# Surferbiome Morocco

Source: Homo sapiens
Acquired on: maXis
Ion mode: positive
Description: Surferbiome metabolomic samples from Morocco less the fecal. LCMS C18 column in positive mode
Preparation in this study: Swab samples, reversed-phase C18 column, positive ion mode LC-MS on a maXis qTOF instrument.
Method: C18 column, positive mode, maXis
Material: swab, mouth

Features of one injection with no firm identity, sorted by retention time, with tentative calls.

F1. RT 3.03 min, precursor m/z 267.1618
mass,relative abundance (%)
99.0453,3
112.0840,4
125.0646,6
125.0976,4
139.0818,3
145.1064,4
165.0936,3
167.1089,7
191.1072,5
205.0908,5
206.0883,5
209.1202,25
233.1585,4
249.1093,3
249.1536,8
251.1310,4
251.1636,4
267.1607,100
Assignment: Ion formula probably C15H23O4+. (p = 0.83).
Annotated peaks: m/z 267.1607 C15H23O4+ precursor | m/z 251.1310 C14H19O4+ | m/z 209.1202 C12H17O3+ | m/z 191.1072 C12H15O2+ | m/z 167.1089 C10H15O2+ | m/z 165.0936 C10H13O2+ | m/z 125.0976 C8H13O+ | m/z 99.0453 C5H7O2+
Ranked candidates for C15H22O4 [M+H]+: CC1=COC2OC3(C)CCC4C(C)CCC1C24OO3: 0.38 | C=C(C)C1CC2OC2(C)C(=O)C12COC(C)(C)OC2: 0.05 | something else: 0.57

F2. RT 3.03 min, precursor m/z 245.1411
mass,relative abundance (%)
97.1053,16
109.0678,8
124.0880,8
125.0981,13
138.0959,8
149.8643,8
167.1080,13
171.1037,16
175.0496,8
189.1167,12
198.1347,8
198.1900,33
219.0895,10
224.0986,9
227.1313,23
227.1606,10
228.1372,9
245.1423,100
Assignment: Ion formula probably C12H21O5+. This scan alone may not settle the call.

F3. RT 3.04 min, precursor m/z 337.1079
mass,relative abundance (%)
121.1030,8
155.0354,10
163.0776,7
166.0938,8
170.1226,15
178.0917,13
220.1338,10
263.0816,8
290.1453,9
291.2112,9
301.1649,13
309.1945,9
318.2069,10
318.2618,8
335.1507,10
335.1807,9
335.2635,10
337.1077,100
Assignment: Ion formula C18H18NaO5+; adduct and structure open. Another ion of the same compound would help confirm this.

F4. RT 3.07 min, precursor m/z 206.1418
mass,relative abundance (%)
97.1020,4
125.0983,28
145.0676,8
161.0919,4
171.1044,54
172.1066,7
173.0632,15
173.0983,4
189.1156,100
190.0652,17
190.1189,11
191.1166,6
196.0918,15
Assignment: Likely Azelaic acid, O=C(O)CCCCCCCC(=O)O (C9H16O4, [M+NH4]+). Class: Fatty Acyls. This scan alone may not settle the call. (p = 0.79).
Annotated peaks: m/z 189.1156 C9H17O4+ | m/z 171.1044 C9H15O3+ | m/z 125.0983 C8H13O+ | m/z 97.1020 C7H13+
Ranked candidates for C9H16O4 [M+NH4]+: Azelaic acid, O=C(O)CCCCCCCC(=O)O: 0.79 | something else: 0.21

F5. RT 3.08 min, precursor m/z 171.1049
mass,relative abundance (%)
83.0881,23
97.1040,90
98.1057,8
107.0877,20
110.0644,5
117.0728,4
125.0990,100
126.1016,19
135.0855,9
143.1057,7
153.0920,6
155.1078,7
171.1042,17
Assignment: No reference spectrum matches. Formula: undetermined. Losses from the precursor: CH2O2 to 125.0990, CH2O2 + H2O to 107.0877, C2H2O3 to 97.1040. Low-mass fragments fit 107.0877 C8H11+.

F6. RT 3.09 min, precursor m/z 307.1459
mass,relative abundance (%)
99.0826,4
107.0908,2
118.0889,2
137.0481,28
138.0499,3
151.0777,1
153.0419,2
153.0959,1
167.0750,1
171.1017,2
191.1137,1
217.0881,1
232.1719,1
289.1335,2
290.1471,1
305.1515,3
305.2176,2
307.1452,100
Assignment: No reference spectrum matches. Formula: undetermined. Low-mass fragments fit 118.0889 C5H12NO2+, 99.0826 C6H11O+.

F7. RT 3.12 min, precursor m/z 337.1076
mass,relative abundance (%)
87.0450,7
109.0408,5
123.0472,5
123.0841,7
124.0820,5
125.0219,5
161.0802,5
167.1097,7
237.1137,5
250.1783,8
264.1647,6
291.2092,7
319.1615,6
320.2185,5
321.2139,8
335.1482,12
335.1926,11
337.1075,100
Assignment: Ion formula probably C18H18NaO5+. This scan alone may not settle the call.

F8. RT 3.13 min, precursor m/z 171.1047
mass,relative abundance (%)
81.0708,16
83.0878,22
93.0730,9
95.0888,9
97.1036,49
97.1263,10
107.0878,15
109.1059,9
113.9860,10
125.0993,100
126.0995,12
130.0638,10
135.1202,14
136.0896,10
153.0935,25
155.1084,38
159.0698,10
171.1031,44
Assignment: Ion formula C9H15O3+; adduct and structure open. This scan alone may not settle the call.

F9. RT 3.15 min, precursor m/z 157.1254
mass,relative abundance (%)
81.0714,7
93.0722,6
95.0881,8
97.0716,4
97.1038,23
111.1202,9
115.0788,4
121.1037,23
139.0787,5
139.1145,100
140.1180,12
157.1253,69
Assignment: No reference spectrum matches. Formula: undetermined. Losses from the precursor: H2O to 139.1145, 2 H2O to 121.1037, C2H4O2 to 97.1038. Low-mass fragments fit 139.1145 C9H15O+, 81.0714 C6H9+.

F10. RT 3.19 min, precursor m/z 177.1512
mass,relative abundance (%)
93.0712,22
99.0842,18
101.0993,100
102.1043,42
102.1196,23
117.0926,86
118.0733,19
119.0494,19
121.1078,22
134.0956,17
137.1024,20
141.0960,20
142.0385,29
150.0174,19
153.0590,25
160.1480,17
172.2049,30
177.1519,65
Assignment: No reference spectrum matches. Formula: undetermined. Losses from the precursor: C2H5NO2 to 102.1196.

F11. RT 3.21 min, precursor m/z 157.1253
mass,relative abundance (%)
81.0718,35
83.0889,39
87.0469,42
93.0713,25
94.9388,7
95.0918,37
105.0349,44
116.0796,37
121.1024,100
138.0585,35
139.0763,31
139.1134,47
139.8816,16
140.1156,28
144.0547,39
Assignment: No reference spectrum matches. Formula: undetermined. Low-mass fragments fit 81.0718 C6H9+.

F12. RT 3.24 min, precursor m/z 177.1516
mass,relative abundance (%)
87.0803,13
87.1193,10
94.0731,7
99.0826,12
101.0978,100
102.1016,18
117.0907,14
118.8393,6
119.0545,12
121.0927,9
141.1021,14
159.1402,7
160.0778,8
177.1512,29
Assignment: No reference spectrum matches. Formula: undetermined. Low-mass fragments fit 87.1193 C6H15+.

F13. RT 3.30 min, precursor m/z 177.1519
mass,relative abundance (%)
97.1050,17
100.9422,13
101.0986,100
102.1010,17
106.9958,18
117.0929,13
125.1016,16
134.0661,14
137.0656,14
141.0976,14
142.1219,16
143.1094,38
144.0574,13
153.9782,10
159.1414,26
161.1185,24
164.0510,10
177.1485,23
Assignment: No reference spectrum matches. Formula: undetermined. Losses from the precursor: H2O to 159.1414. Low-mass fragments fit 101.0986 C6H13O+.

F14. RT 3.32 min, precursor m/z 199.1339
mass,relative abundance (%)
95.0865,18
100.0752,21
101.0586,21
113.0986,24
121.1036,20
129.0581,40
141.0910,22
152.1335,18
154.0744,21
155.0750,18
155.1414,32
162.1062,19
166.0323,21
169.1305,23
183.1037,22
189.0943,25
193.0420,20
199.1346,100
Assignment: Ion formula probably C11H19O3+.

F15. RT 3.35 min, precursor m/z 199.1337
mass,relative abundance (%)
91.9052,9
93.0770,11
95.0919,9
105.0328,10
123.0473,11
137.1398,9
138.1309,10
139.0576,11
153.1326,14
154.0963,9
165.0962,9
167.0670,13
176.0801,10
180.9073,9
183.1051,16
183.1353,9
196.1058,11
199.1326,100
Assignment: Ion formula probably C11H19O3+.

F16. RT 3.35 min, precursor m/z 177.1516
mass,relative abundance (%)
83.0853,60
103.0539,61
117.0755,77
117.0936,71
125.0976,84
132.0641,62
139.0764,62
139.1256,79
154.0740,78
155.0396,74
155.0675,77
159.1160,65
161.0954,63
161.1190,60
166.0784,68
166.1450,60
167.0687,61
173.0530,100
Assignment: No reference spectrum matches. Formula: undetermined. Low-mass fragments fit 117.0936 C6H13O2+.

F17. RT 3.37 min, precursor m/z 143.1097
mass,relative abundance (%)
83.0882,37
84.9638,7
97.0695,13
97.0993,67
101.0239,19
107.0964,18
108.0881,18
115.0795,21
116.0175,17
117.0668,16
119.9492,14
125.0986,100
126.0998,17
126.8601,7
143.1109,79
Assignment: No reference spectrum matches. Formula: undetermined. Losses from the precursor: H2O to 125.0986, C2H4 to 115.0795, C2H4O2 to 83.0882. Low-mass fragments fit 125.0986 C8H13O+.

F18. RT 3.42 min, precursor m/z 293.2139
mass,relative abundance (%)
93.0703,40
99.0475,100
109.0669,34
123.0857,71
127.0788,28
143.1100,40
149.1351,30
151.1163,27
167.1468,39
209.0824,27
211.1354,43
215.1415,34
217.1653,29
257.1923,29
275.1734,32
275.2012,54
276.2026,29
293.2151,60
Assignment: Ion formula probably C18H29O3+. Much of the strong signal is not assigned to this ion.

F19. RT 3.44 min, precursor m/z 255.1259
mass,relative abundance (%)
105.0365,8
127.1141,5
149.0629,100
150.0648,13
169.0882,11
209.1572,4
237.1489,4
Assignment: Ion formula probably C13H19O5+. This scan alone may not settle the call. Much of the strong signal is not assigned to this ion.

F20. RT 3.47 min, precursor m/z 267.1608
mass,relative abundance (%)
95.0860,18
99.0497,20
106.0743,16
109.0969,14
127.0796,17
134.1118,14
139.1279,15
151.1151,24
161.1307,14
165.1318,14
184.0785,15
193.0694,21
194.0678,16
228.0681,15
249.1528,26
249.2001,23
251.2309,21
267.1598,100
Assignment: Ion formula probably C15H23O4+. Much of the strong signal is not assigned to this ion.

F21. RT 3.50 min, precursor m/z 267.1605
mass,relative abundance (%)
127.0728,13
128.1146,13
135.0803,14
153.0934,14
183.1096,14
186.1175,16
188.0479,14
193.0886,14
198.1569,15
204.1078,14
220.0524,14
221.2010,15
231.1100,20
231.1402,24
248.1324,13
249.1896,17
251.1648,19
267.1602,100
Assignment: Ion formula probably C15H23O4+. Much of the strong signal is not assigned to this ion.

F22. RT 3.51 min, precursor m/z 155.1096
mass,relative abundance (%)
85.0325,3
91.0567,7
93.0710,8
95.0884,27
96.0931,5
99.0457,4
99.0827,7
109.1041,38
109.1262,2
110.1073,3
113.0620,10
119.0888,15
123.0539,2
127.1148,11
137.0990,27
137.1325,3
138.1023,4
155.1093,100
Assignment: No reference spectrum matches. Formula: undetermined. Losses from the precursor: H2O to 137.0990, 2 H2O to 119.0888, CH2O2 to 109.1041, C2H4O2 to 95.0884. Low-mass fragments fit 137.0990 C9H13O+, 113.0620 C6H9O2+, 99.0827 C6H11O+, 93.0710 C7H9+.

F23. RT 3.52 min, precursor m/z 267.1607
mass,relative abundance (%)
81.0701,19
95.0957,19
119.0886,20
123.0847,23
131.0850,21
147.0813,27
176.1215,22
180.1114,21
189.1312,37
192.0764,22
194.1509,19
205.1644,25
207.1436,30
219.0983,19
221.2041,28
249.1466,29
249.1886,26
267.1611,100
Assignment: Ion formula probably C15H23O4+. Much of the strong signal is not assigned to this ion.

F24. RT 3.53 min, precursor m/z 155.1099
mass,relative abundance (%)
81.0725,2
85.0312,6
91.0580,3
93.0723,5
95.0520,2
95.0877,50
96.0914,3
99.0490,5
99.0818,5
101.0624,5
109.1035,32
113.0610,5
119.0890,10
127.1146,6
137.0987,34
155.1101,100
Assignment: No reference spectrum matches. Formula: undetermined. Losses from the precursor: H2O to 137.0987, 2 H2O to 119.0890, CH2O2 to 109.1035, C2H4O2 to 95.0877. Low-mass fragments fit 137.0987 C9H13O+, 109.1035 C8H13+, 95.0877 C7H11+, 93.0723 C7H9+.

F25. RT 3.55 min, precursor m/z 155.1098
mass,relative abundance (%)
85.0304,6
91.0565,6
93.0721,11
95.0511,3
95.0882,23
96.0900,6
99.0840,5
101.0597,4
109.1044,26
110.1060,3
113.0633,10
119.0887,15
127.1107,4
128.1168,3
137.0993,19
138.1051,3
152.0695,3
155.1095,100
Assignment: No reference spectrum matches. Formula: undetermined. Losses from the precursor: H2O to 137.0993, 2 H2O to 119.0887, CH2O2 to 109.1044, C2H4O2 to 95.0882. Low-mass fragments fit 93.0721 C7H9+, 85.0304 C4H5O2+.
